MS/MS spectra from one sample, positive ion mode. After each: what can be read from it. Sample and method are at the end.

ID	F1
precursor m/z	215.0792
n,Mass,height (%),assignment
1,95.0491,100,C6H7O+ (loss of C4H5N2NaO)
2,51.0233,72,C4H3+ (loss of C6H9N2NaO2)
3,158.0270,64,
4,141.0004,59,
5,50.0155,50,C4H2+•
6,53.0389,45,C4H5+ (loss of C6H7N2NaO2)
7,57.0703,16,C4H9+ (loss of C6H3N2NaO2)
8,105.0448,16,C6H5N2+ (loss of C4H7NaO2)
9,77.0386,11,C6H5+ (loss of C4H7N2NaO2)
10,96.0526,9,
11,142.0038,7,
12,52.0266,7,
13,160.0220,4,
14,142.9960,3,
15,53.0027,3,
16,72.0807,3,
17,159.0302,2,
18,81.0336,2,
END
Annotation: Likely 3-Hydroxycotinine, CN1C(=O)C(O)CC1c1cccnc1 (C10H12N2O2, [M+Na]+). Class: Pyridines and derivatives. Another ion of the same compound would help confirm this. (p = 0.80). RT = 1.6 min

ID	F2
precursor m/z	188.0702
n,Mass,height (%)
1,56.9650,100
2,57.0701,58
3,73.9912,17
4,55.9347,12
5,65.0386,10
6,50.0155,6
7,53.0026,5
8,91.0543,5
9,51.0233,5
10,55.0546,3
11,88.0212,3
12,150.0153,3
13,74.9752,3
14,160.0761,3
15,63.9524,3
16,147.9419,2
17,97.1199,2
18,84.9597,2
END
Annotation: Ion formula probably C11H10NO2+. The call may need more than this one scan. Some main peaks are unassigned, so the spectrum may be mixed. RT = 6.9 min

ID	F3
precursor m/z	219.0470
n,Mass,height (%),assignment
1,56.9651,100,
2,95.0491,49,C6H7O+ (loss of C6H4OS)
3,51.0233,35,C4H3+ (loss of C8H8O2S)
4,219.0472,27,precursor
5,53.0389,27,C4H5+ (loss of C8H6O2S)
6,50.0155,26,C4H2+•
7,141.0004,18,C6H5O2S+ (loss of C6H6)
8,190.0672,10,
9,105.0449,10,
10,74.9752,4,
11,71.9518,4,
12,119.0014,3,
13,194.9438,3,
14,71.0492,3,
15,168.0527,3,
16,77.0383,3,
17,63.9426,3,
18,163.0272,3,
END
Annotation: Ion formula C12H11O2S+; adduct and structure open. Class: Benzene and substituted derivatives. (p = 1.00). RT = 5.3 min

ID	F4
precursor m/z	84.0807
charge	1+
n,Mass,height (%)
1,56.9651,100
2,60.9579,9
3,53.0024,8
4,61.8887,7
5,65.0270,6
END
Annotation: Ion formula C5H10N+; adduct and structure open. May be an in-source fragment. Some main peaks are unassigned, so the spectrum may be mixed. RT = 11.3 min

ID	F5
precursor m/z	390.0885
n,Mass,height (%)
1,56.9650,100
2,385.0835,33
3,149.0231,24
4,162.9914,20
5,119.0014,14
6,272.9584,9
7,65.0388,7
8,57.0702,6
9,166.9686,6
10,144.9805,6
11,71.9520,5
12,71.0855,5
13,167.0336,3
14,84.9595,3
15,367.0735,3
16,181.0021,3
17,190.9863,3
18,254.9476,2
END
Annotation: Fragments with one fitting formula: 71.0855 C5H11+, 65.0388 C5H5+, 57.0702 C4H9+. RT = 7.6 min

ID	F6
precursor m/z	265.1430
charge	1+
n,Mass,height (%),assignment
1,223.1326,100,C13H19O3+ (loss of C2H2O)
2,135.0440,27,C8H7O2+ (loss of C7H14O2)
3,224.1362,13,
4,57.0701,11,C4H9+
5,167.0701,10,C9H11O3+ (loss of C6H10O)
6,153.0544,10,C8H9O3+ (loss of C7H12O)
7,53.0026,5,C3HO+
8,65.0388,5,C5H5+
9,123.0440,4,
10,56.9651,4,
11,55.0546,3,
12,81.0699,3,
13,121.0286,3,
14,67.0542,3,
15,79.0542,3,
16,55.0181,3,
17,69.0699,2,
18,95.0854,1,
END
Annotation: Ion C15H21O4+, likely [M+H]+ of C15H20O4; structure open. (p = 0.71). RT = 12.0 min

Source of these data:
Sample origin: Homo sapiens
Instrument: Q Exactive
This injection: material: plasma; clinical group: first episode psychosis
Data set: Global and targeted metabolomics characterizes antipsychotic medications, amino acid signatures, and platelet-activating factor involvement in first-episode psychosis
